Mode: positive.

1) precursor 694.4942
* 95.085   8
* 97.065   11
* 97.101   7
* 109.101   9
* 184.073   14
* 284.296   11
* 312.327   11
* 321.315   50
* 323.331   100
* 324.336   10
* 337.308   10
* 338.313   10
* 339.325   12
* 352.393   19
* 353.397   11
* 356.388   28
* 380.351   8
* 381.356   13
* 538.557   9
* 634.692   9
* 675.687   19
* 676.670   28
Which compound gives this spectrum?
Small ions: 109.101 C8H13+, 97.101 C7H13+, 95.085 C7H11+. Observed at 62.3 min.

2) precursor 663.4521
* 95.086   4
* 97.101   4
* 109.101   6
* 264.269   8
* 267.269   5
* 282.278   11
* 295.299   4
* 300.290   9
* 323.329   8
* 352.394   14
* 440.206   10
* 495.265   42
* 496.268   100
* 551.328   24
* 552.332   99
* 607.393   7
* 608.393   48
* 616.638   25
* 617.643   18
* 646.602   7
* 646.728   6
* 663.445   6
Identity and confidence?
[M+H]+ of C42H63O4P; best candidate, uncertain: Tris(2,4-di-tert-butylphenyl)phosphate, CC(C)(C)c1ccc(OP(=O)(Oc2ccc(C(C)(C)C)cc2C(C)(C)C)Oc2ccc(C(C)(C)C)cc2C(C)(C)C)c(C(C)(C)C)c1. Observed at 62.4 min.

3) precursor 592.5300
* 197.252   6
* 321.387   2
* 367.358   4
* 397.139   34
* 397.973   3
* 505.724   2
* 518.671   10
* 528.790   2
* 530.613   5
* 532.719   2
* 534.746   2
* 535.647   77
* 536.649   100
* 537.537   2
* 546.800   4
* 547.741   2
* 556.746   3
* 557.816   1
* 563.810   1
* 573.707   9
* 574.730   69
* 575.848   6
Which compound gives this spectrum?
Reads as inorganic or metal-containing ion. (p = 0.80). Observed at 62.4 min.

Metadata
Source: Homo sapiens
Acquired on: LTQ Orbitrap Velos
Material: primary human airway epithelial cells
Method: lipidomics LC-MS/MS positive mode, HSS T3 column, LTQ Orbitrap Velos
Time: 36 h
Treatment: icMERS-CoV infection
Dataset: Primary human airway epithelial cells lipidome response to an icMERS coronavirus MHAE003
